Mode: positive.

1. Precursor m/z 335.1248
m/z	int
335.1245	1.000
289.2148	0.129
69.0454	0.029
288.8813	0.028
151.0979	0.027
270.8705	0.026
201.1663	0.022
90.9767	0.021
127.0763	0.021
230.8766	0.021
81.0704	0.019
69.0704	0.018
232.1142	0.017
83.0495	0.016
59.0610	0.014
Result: Ion formula C19H20NaO4+; adduct and structure open. This ion alone may not settle the call. Eluted at 5.3 min.

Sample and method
MS platform: Q Exactive
Run type: blank
Method: C18 RP-UHPLC, positive mode, Q Exactive
Data set: ONR HumanStudy
